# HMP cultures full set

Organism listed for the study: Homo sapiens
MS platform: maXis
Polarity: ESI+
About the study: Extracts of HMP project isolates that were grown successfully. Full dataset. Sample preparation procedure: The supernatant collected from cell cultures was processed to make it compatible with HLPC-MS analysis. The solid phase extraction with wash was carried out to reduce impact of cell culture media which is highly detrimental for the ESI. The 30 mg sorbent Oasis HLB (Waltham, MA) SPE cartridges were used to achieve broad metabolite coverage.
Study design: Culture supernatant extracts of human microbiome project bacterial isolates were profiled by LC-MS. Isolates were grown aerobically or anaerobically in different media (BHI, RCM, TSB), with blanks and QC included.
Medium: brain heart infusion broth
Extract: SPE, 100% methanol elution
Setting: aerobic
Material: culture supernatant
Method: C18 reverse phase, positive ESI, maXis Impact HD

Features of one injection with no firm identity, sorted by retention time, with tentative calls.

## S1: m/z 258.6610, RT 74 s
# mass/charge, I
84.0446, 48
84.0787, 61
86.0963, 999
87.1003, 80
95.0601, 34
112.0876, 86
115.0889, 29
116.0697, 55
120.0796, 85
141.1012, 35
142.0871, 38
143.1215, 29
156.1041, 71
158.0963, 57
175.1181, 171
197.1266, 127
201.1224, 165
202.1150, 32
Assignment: Unknown.

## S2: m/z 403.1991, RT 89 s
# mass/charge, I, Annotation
86.0967, 242, C5H12N+
125.0704, 351, C6H9N2O+
129.1022, 122, C6H13N2O+
130.0648, 206, C9H8N+
132.0808, 281, C9H10N+
157.1003, 121, C12H13+
159.0910, 864, C10H11N2+
247.1290, 162, C10H19N2O5+
256.1433, 929, C15H18N3O+
257.1490, 117, 
272.1220, 242, C11H18N3O5+
284.1396, 999, C16H18N3O2+
285.1425, 168, 
286.1383, 132, C12H20N3O5+
289.1179, 345, C15H17N2O4+
306.1454, 585, 
385.1862, 137, C20H25N4O4+
403.1969, 765, precursor
Assignment: [M+H]+ of C20H26N4O5; a weak lead is CC(O)C(NC(=O)C(Cc1c[nH]c2ccccc12)NC(=O)C1CCCN1)C(=O)O or something close to it. Confidence 0.64.
Structure candidates for C20H26N4O5 [M+H]+, most likely first: CC(O)C(NC(=O)C(Cc1c[nH]c2ccccc12)NC(=O)C1CCCN1)C(=O)O (64%) | other (36%)

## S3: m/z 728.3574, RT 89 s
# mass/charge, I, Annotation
87.0553, 59, C3H7N2O+
132.0767, 225, C4H10N3O2+
184.0710, 51, C7H10N3O3+
209.0546, 106, C9H9N2O4+
226.0831, 137, 
229.1544, 180, C11H21N2O3+
243.1088, 431, 
355.1226, 60, 
357.2124, 111, 
372.1524, 257, 
389.1815, 106, 
472.2150, 65, 
483.1840, 69, 
486.2547, 57, 
500.2107, 999, 
501.2116, 188, 
597.2899, 50, 
728.3571, 504, precursor
Assignment: C30H50N9O12+; most likely C30H49N9O12 as [M+H]+. No structure assigned. Confidence 0.75.

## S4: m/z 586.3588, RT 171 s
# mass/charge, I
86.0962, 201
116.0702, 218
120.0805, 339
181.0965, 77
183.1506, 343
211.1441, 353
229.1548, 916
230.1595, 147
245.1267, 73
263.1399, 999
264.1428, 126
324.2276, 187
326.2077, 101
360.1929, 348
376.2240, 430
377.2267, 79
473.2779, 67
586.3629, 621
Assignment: Fragments with one fitting formula: 116.0702 C5H10NO2+, 86.0962 C5H12N+. Commonly read as 86.0962 (leucine or isoleucine immonium), though other structures fit.

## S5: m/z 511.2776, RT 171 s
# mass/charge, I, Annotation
86.0962, 410, C5H12N+
116.0701, 803, C5H10NO2+
120.0808, 165, 
152.0714, 98, 
154.0883, 74, 
167.0603, 88, C11H7N2+
183.1487, 90, C10H19N2O+
215.1383, 111, C10H19N2O3+
229.1541, 306, C11H21N2O3+
239.1390, 108, C12H19N2O3+
244.1242, 121, C19H16+•
245.1140, 135, C10H17N2O5+
247.1207, 78, C17H15N2+
255.1320, 77, C12H19N2O4+
283.1288, 999, C13H19N2O5+
284.1346, 260, 
368.2239, 104, 
509.2425, 119, 
Assignment: C24H39N4O8+; most likely C24H38N4O8 as [M+H]+. No structure assigned. This scan alone may not settle the call. Confidence 0.71.

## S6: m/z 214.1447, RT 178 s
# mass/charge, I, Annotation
86.0936, 89, 
112.0766, 49, C6H10NO+
117.0589, 49, 
126.1249, 111, 
140.1444, 71, 
150.1271, 106, C10H16N+
151.1301, 76, 
154.1254, 37, 
156.0750, 43, 
156.1014, 39, C8H14NO2+
168.0851, 37, 
168.1384, 407, C10H18NO+
169.1432, 123, 
172.1322, 208, C9H18NO2+
185.1099, 37, 
193.0802, 39, 
196.0793, 40, 
214.1434, 999, precursor
Assignment: C11H20NO3+; most likely C11H19NO3 as [M+H]+. No structure assigned. Confidence 0.80.

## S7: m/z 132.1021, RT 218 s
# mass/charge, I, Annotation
86.0973, 999, C5H12N+
87.0944, 64, 
88.0148, 95, 
100.0119, 114, 
105.0698, 95, 
116.0715, 87, C5H10NO2+
122.0180, 110, 
132.0982, 140, 
Assignment: C6H14NO2+; most likely C6H13NO2 as [M+H]+. No structure assigned. Likely class: Carboxylic acids and derivatives. This scan alone may not settle the call. Confidence 0.91.
Structure candidates for C6H13NO2 [M+H]+, most likely first: Isoleucine, CCC(C)C(N)C(=O)O (27%) | Leucine, CC(C)CC(N)C(=O)O (6%) | other (67%)

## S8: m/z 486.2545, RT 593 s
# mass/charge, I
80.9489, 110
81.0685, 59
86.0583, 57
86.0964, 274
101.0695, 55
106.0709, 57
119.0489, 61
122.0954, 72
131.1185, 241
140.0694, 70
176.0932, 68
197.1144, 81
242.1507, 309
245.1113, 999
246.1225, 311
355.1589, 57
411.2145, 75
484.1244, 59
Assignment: Fragments with one fitting formula: 131.1185 C6H15N2O+, 101.0695 C4H9N2O+, 86.0964 C5H12N+. Commonly read as 86.0964 (leucine or isoleucine immonium), though other structures fit.
